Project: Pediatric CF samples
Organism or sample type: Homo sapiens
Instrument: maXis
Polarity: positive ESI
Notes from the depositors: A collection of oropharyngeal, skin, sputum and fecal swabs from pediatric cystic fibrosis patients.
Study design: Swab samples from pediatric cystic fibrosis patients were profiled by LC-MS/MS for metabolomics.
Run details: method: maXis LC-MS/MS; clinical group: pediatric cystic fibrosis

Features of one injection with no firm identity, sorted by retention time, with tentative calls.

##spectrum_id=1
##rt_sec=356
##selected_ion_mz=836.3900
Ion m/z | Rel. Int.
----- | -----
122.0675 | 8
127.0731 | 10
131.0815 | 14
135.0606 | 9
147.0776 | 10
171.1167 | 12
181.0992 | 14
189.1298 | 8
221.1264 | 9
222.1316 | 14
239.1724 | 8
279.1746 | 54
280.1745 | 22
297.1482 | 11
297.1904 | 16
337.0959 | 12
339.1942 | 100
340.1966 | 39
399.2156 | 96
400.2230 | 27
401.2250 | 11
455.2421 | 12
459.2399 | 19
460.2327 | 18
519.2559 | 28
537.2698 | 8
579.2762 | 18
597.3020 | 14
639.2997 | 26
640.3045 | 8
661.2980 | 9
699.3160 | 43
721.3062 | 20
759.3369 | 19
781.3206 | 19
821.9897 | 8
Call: Tentative composition C38H62NO19+. This ion alone may not settle the call.
Peak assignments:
- 721.3062 C36H49O15+
- 639.2997 C32H47O13+
- 579.2762 C30H43O11+
- 537.2698 C28H41O10+
- 519.2559 C28H39O9+
- 460.2327 C25H34NO7+
- 455.2421 C27H35O6+
- 400.2230 C24H32O5+•
- 399.2156 C24H31O5+
- 339.1942 C22H27O3+
- 337.0959 C9H21O13+
- 297.1904 C13H29O7+
- 297.1482 C19H21O3+
- 280.1745 C12H26NO6+
- 279.1746 C20H23O+
- 171.1167 C13H15+

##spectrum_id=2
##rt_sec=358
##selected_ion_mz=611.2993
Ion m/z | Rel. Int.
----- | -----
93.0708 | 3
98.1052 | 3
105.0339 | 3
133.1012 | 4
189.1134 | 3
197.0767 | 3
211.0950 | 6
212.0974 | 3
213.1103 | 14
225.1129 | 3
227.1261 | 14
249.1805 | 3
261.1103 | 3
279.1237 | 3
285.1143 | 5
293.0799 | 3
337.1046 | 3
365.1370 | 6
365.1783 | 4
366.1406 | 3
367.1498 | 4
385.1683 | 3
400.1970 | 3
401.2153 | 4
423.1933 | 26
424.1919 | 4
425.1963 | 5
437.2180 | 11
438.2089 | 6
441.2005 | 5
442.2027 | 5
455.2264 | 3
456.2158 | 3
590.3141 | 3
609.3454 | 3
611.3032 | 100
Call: Tentative composition C29H48NaO12+. A better scan would help confirm this.

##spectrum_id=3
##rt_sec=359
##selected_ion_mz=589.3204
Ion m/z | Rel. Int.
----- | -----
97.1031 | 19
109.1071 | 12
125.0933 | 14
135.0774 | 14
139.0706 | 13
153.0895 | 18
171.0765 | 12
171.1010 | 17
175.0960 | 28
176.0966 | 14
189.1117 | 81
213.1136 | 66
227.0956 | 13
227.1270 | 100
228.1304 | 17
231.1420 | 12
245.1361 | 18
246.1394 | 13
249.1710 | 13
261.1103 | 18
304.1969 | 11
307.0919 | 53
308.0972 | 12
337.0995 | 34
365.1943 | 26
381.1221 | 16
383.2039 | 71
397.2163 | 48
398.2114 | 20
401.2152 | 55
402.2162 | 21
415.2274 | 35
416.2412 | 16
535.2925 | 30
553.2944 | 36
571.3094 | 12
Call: Tentative composition C29H49O12+. A better scan would help confirm this.

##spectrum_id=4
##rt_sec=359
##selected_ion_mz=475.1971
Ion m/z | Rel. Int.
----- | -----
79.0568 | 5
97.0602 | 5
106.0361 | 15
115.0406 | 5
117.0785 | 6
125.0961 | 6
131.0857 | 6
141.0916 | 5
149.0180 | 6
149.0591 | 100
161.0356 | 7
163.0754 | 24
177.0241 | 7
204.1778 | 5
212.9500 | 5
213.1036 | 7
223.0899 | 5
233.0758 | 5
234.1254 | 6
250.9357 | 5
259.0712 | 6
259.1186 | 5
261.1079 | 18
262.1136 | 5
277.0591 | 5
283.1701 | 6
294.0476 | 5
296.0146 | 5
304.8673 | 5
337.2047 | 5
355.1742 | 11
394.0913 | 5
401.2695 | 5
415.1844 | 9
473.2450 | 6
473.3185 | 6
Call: Tentative composition C26H27N4O5+. A better scan would help confirm this.
Peak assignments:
- 355.1742 C19H23N4O3+
- 277.0591 C16H9N2O3+
- 259.1186 C13H15N4O2+
- 259.0712 C13H11N2O4+
- 163.0754 C10H11O2+
- 149.0591 C9H9O2+
- 149.0180 C3H5N2O5+
- 141.0916 C8H13O2+
- 131.0857 C10H11+
- 125.0961 C8H13O+

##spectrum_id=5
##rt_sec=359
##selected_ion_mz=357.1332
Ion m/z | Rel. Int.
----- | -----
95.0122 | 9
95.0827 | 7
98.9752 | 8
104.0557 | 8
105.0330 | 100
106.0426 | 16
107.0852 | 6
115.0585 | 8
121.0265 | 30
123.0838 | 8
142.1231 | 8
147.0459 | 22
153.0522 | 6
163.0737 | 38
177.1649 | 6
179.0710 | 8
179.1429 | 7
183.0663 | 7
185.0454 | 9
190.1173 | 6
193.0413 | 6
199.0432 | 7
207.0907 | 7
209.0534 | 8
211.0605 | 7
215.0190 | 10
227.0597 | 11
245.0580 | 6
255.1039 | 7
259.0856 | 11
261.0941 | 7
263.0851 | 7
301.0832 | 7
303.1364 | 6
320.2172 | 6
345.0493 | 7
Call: Tentative composition C21H17N4O2+.
Peak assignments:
- 259.0856 C17H11N2O+
- 211.0605 C11H7N4O+
- 207.0907 C14H11N2+
- 185.0454 C9H5N4O+
- 183.0663 C10H7N4+
- 163.0737 C8H9N3O+•
- 121.0265 C5H3N3O+•
- 105.0330 C7H5O+
- 95.0122 C5H3O2+

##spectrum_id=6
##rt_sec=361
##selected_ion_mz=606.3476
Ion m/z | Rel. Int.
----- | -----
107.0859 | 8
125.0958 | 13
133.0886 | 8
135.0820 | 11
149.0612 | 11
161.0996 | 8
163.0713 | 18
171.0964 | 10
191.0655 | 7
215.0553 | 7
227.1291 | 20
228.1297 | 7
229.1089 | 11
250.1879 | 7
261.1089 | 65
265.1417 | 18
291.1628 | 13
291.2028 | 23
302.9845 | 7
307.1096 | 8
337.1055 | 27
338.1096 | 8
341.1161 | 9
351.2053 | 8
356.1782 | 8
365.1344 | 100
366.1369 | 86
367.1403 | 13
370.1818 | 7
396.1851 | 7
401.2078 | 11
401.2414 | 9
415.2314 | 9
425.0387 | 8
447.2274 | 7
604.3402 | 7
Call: Composition C29H52NO12+; not identified further. A better scan would help confirm this.

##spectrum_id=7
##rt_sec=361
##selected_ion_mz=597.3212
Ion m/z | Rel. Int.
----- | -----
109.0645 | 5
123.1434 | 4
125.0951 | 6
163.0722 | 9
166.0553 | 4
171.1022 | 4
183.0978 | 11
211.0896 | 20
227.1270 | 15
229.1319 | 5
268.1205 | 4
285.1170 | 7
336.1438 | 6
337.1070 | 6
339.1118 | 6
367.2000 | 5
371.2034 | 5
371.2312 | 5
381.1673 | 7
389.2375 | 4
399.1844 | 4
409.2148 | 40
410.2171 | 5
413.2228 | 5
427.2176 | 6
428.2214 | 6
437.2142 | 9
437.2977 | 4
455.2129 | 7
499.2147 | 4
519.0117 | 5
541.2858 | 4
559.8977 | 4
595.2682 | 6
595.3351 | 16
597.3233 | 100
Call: Composition C29H50NaO11+; not identified further. A better scan would help confirm this.

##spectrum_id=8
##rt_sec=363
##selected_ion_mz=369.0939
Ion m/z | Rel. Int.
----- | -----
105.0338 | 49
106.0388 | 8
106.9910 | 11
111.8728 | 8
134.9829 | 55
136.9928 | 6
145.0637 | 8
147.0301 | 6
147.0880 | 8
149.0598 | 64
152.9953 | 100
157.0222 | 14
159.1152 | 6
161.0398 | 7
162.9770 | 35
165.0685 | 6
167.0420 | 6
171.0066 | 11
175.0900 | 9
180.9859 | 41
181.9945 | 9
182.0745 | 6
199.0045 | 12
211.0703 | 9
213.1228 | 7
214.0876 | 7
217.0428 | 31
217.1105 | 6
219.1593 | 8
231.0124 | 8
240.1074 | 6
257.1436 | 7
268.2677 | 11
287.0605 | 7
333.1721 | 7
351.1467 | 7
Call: Tentative composition C18H18NaO7+. A better scan would help confirm this.

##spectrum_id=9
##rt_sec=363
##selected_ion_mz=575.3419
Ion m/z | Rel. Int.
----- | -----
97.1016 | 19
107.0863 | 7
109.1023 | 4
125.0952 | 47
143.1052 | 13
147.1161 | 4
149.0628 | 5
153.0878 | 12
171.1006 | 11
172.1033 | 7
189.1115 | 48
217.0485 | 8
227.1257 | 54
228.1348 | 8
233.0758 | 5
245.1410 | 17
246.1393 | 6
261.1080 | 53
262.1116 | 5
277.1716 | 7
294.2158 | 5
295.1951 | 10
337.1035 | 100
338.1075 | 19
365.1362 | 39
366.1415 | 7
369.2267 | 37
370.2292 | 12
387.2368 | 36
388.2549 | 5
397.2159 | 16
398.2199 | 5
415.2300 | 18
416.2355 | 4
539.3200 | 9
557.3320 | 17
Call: Tentative composition C29H51O11+.

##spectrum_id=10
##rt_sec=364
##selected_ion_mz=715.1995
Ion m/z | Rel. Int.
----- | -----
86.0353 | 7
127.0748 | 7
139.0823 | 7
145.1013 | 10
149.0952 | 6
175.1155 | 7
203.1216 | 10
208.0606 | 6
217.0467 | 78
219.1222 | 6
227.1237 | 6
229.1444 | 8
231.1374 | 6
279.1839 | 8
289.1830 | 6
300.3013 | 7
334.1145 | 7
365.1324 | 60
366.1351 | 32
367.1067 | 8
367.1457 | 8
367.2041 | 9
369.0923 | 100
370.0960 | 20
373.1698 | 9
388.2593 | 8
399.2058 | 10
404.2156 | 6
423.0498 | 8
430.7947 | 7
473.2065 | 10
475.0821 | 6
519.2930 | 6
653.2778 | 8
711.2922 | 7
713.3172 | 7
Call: Tentative composition C36H36NaO14+. A better scan would help confirm this.
Peak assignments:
- 475.0821 C20H20NaO12+
- 473.2065 C31H30NaO3+
- 369.0923 C18H18NaO7+
- 365.1324 C29H17+
- 231.1374 C15H19O2+
- 227.1237 C10H20NaO4+
- 219.1222 C10H19O5+
- 217.0467 C10H10NaO4+
- 149.0952 C10H13O+
- 145.1013 C11H13+
- 127.0748 C7H11O2+

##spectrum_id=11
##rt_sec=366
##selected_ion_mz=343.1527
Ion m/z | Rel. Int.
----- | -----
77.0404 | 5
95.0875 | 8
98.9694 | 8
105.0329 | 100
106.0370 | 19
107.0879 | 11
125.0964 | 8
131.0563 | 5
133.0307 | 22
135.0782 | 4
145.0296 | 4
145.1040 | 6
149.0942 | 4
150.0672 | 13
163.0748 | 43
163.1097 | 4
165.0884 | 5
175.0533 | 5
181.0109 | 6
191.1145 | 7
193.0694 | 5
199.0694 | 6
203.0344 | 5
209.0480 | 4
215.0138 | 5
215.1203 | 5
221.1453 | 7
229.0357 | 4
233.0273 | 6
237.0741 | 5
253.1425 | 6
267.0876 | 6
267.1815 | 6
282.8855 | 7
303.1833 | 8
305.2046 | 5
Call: Tentatively Di(propylene glycol) dibenzoate, CC(COCC(C)OC(=O)c1ccccc1)OC(=O)c1ccccc1 or a related isomer (C20H22O5, [M+H]+).
Peak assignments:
- 237.0741 C12H13O5+
- 203.0344 C11H7O4+
- 163.0748 C10H11O2+
- 150.0672 C9H10O2+•
- 125.0964 C8H13O+
- 105.0329 C7H5O+
Possible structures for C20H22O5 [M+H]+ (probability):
- Di(propylene glycol) dibenzoate, CC(COCC(C)OC(=O)c1ccccc1)OC(=O)c1ccccc1 (0.43)
- 2-(2-benzoyloxypropoxy)propyl benzoate, CC(COC(=O)c1ccccc1)OCC(C)OC(=O)c1ccccc1 (0.07)
- something else (0.50)

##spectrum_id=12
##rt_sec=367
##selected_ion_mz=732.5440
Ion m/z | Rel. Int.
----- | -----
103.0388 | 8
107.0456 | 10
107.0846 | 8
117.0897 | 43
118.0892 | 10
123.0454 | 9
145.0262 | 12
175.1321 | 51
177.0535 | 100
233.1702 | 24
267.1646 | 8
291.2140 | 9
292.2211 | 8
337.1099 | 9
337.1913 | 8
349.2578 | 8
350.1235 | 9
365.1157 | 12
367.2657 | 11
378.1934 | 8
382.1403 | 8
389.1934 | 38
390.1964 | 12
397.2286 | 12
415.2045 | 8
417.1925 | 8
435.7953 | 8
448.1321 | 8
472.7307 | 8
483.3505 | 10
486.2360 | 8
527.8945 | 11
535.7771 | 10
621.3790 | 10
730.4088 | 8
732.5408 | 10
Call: Tentative composition C36H78NO13+. A better scan would help confirm this.

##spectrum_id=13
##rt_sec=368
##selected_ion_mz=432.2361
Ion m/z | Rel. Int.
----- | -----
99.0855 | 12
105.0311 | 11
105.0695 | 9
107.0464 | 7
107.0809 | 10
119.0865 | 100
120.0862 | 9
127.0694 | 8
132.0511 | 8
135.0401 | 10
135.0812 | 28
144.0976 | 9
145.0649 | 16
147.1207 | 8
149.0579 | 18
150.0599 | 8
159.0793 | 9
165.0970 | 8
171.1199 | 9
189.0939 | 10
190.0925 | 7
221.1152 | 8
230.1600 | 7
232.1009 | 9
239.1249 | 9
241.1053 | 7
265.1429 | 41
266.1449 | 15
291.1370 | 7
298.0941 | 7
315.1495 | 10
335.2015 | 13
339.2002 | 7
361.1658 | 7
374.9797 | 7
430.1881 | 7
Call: Tentative composition C24H34NO6+.

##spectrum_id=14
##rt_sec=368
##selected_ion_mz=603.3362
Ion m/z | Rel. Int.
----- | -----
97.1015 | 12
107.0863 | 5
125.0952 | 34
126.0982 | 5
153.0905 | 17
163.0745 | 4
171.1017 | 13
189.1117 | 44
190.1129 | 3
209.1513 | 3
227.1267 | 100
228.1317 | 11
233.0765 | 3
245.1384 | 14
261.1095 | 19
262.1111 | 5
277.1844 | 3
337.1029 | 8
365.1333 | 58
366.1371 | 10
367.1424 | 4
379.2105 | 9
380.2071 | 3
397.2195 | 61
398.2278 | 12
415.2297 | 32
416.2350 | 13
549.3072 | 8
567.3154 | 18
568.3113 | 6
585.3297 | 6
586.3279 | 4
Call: Tentative composition C30H51O12+.
Peak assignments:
- 567.3154 C30H47O10+
- 415.2297 C21H35O8+
- 398.2278 C21H34O7+•
- 397.2195 C21H33O7+
- 379.2105 C21H31O6+
- 245.1384 C12H21O5+
- 227.1267 C12H19O4+
- 189.1117 C9H17O4+
- 171.1017 C9H15O3+
- 153.0905 C9H13O2+
- 125.0952 C8H13O+
- 97.1015 C7H13+

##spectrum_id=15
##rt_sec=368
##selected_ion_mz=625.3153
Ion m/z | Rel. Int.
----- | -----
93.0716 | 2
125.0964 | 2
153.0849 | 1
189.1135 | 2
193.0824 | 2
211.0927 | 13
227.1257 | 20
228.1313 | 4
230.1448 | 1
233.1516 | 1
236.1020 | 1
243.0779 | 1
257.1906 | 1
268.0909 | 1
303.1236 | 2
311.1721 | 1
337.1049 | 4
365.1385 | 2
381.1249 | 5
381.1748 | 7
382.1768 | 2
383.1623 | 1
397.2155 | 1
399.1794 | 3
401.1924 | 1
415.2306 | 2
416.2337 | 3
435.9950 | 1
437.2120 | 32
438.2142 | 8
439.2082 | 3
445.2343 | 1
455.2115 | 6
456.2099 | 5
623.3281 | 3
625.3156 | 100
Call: Tentative composition C30H50NaO12+.
Peak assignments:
- 625.3156 precursor
- 455.2115 C19H35O12+
- 437.2120 C21H34NaO8+
- 401.1924 C21H30NaO6+
- 381.1748 C16H29O10+
- 257.1906 C18H25O+
- 233.1516 C13H22NaO2+
- 227.1257 C10H20NaO4+
- 211.0927 C9H16NaO4+
- 193.0824 C9H14NaO3+
- 125.0964 C8H13O+
